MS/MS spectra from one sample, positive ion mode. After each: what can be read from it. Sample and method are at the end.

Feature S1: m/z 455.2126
	433.0009 <105>
	375.8372 <92>
	281.0204 <126>
	261.1229 <96> C14H17N2O3+
	255.0996 <121>
	246.0418 <155>
	216.1416 <184>
	215.1380 <1000> C10H19N2O3+
	213.1032 <98>
	203.0697 <101> C12H11O3+
Identity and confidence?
Likely formula C20H30N4O8 ([M+H]+, ion C20H31N4O8+). A better scan would help confirm this. tR 2.2 min.
Possible structures (probability): CC(C)C(NC(=O)C1CCCN1C(=O)C(CCC(=O)O)NC(=O)C1CCC(=O)N1)C(=O)O as [M+H]+ (in silico) (16%); CC(C)C(NC(=O)C1CCCN1C(=O)C(CCC(=O)O)NC(=O)C(N)CCC(=O)O)C(=O)O as [M+H-H2O]+ (in silico) (3%); not listed (81%)

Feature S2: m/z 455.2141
	375.0315 <106>
	340.2107 <104> C18H30NO5+
	279.1414 <92>
	247.0972 <128>
	245.0031 <110> C7H5N2O8+
	241.0835 <301> C13H11N3O2+•
	216.1374 <182> C14H18NO+
	215.1378 <1000> C10H19N2O3+
	200.9440 <149>
	180.1091 <91>
Which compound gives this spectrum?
Likely formula C20H30N4O8 ([M+H]+, ion C20H31N4O8+). Likely class: Polypeptides. A better scan would help confirm this. tR 2.2 min.
Possible structures (probability): CC(C)C(NC(=O)C1CCCN1C(=O)C(CCC(=O)O)NC(=O)C1CCC(=O)N1)C(=O)O as [M+H]+ (in silico) (16%); CC(C)C(NC(=O)C1CCCN1C(=O)C(CCC(=O)O)NC(=O)C(N)CCC(=O)O)C(=O)O as [M+H-H2O]+ (in silico) (3%); not listed (81%)

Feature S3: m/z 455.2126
	389.0505 <83>
	294.1366 <87>
	278.9043 <111>
	244.0054 <79>
	241.0839 <92>
	222.0762 <99> C11H12NO4+
	215.1889 <126>
	215.1408 <1000> C13H17N3+•
	189.0790 <83>
	169.1360 <81>
Identity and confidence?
Likely formula C20H30N4O8 ([M+H]+, ion C20H31N4O8+). A better scan would help confirm this. tR 2.2 min.
Possible structures (probability): CC(C)C(NC(=O)C1CCCN1C(=O)C(CCC(=O)O)NC(=O)C1CCC(=O)N1)C(=O)O as [M+H]+ (in silico) (16%); CC(C)C(NC(=O)C1CCCN1C(=O)C(CCC(=O)O)NC(=O)C(N)CCC(=O)O)C(=O)O as [M+H-H2O]+ (in silico) (3%); not listed (81%)

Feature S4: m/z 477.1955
	477.1948 <827> C20H30N4NaO8+ precursor
	379.1475 <198> C16H24N2NaO7+ (C4H6N2O lost)
	379.1224 <141> C14H20N4NaO7+ (C6H10O lost)
	378.1249 <1000>
	357.0579 <128>
	354.0612 <162>
	265.0656 <155> C8H13N2O8+
	263.0641 <398> C10H12N2NaO5+
	259.0037 <140> C5H6N3NaO8+•
	237.1189 <518> C7H17N4O5+
Which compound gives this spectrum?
Likely formula C20H30N4O8 ([M+Na]+, ion C20H30N4NaO8+). Another ion of the same compound would help confirm this. tR 2.3 min.

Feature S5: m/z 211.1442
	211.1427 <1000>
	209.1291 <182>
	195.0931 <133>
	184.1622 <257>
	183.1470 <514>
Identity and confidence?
Likely formula C11H18N2O2 ([M+H]+, ion C11H19N2O2+). tR 2.7 min.

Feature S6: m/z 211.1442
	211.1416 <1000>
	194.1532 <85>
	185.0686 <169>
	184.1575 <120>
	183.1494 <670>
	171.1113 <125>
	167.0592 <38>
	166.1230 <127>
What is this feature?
Mass differences fit CO to 183.1494, CH3NO to 166.1230. Tentative formulas, best first: C11H19N2O2+, score 0.23. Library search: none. tR 2.7 min.

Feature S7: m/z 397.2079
	279.0269 <102>
	269.0763 <157> C11H13N2O6+
	266.1174 <198> C17H16NO2+
	256.1227 <160>
	245.0682 <102>
	238.1209 <185> C13H18O4+•
	230.1591 <153>
	229.1548 <1000> C11H21N2O3+
	183.1491 <321> C10H19N2O+
	183.0765 <203> C8H11N2O3+
What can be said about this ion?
Best ion formula, uncertain: C18H29N4O6+. tR 2.8 min.

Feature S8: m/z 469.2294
	335.2107 <134>
	323.0978 <149> C13H15N4O6+
	301.0283 <183>
	290.1809 <135>
	242.1390 <138> C12H20NO4+
	241.0813 <212> C10H13N2O5+
	238.1580 <187> C17H20N+
	229.1563 <1000> C14H19N3+•
	213.0844 <383>
	188.0538 <152> C5H8N4O4+•
Which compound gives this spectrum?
Best ion formula, uncertain: C21H33N4O8+. tR 2.8 min.

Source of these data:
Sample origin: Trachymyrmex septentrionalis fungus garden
Mass spectrometer: maXis
This injection: method: C18 reversed phase, ESI, maXis Q-TOF; extract: dichloromethane/methanol; material: fungus garden
Data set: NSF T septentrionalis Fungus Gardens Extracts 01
